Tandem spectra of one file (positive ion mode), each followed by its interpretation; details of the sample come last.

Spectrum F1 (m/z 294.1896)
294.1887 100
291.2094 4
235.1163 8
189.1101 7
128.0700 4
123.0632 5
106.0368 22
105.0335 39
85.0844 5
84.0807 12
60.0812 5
Ion formula probably C16H25N2O3+. What was isolated is the M+1 isotope of that ion. Estimated probability 0.64. Elutes at 0.9 min.

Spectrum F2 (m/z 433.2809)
433.2792 13 C23H37N4O4+ precursor
415.2708 34 C23H35N4O3+
360.0292 7
316.2146 7
275.1746 43 C16H23N2O2+
224.8925 7
204.1019 100 C12H14NO2+
195.1489 60 C11H19N2O+
147.0437 22 C9H7O2+
129.1382 11 C7H17N2+
126.0912 58 C7H12NO+
124.0756 30 C7H10NO+
112.1120 8 C7H14N+
111.9370 6
110.0965 12 C7H12N+
63.8912 5
Ion formula probably C23H37N4O4+. Estimated probability 0.80. Elutes at 1.0 min.

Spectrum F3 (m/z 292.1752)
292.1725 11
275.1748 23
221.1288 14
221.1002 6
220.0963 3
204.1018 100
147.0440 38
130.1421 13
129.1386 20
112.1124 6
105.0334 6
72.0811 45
Low-mass fragments fit 129.1386 C7H17N2+, 112.1124 C7H14N+, 72.0811 C4H10N+. Elutes at 1.1 min.

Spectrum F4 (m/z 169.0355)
169.0357 100 C5H5N4O3+ precursor
152.0089 9
151.1230 3
151.0752 6
141.0544 11
141.0407 30 C4H5N4O2+
133.0648 3
126.0301 12 C4H4N3O2+
125.0599 2
123.0805 10
111.0441 5
111.0091 2
109.0647 9
109.0285 2
109.0033 1 C4HN2O2+
105.0698 2
99.0184 2 C3H3N2O2+
98.0350 4 C3H4N3O+
95.0855 3
95.0492 3
87.9732 1
85.0287 2
81.0700 4
79.0545 1
72.9402 1
70.0403 2
65.0392 2
[M+H]+ of C5H4N4O3; best candidate, uncertain: Uric acid, O=c1[nH]c(=O)c2[nH]c(O)nc2[nH]1. Likely class: Imidazopyrimidines. Estimated probability 0.59. Elutes at 1.1 min.
Structure candidates for C5H4N4O3 [M+H]+, most likely first: Uric acid, O=c1[nH]c(=O)c2[nH]c(O)nc2[nH]1: 59%; 2,4-dihydro-1H-pyrazolo[4,3-d]pyrimidine-3,5,7-trione, O=c1[nH]c(=O)c2[nH][nH]c(=O)c2[nH]1: 16%; 5-amino-3,6-dihydro-[1,3]oxazolo[4,5-d]pyrimidine-2,7-dione, Nc1nc2[nH]c(=O)oc2c(=O)[nH]1: 6%; not listed: 19%

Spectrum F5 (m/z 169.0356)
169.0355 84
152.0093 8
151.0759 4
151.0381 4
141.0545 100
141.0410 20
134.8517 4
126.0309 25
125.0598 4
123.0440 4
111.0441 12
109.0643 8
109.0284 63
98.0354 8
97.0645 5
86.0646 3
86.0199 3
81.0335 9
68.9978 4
Ion formula probably C5H5N4O3+. This spectrum alone may not be enough to confirm it. Elutes at 1.5 min.

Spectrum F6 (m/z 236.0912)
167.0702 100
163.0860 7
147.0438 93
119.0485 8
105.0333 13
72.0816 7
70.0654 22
Tentative formulas, best first: C12H14NO4+, score 0.54. If right, neutral C12H13NO4, [M+H]+. Under C12H14NO4+: fragment formulas: 167.0702 C9H11O3+, 147.0438 C9H7O2+, 119.0485 C8H7O+, 105.0333 C7H5O+, 72.0816 C4H10N+, 70.0654 C4H8N+. Elutes at 1.8 min.

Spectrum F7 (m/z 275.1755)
275.1751 65 C16H23N2O2+ precursor
204.1020 100 C12H14NO2+
147.0440 40 C9H7O2+
112.1121 5 C7H14N+
70.0348 3
Ion C16H23N2O2+, likely [M+H]+ of C16H22N2O2; structure open. Estimated probability 0.86. Elutes at 2.0 min.
Structure candidates for C16H22N2O2 [M+H]+, most likely first: O=C(NCCCN1CCCC1)c1ccc2c(c1)CCO2: 24%; not listed: 76%

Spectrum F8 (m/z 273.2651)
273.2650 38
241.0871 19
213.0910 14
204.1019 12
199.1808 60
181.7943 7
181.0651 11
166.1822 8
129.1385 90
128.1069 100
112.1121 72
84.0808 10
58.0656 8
Low-mass fragments fit 129.1385 C7H17N2+, 128.1069 C7H14NO+, 112.1121 C7H14N+, 84.0808 C5H10N+, 58.0656 C3H8N+. Tentative formulas, best first: C14H33N4O+, score 0.47. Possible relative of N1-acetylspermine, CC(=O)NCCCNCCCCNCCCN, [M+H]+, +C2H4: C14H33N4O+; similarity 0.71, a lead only. Elutes at 2.0 min.

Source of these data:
Source given for the study: environmental samples
MS platform: Q Exactive
Study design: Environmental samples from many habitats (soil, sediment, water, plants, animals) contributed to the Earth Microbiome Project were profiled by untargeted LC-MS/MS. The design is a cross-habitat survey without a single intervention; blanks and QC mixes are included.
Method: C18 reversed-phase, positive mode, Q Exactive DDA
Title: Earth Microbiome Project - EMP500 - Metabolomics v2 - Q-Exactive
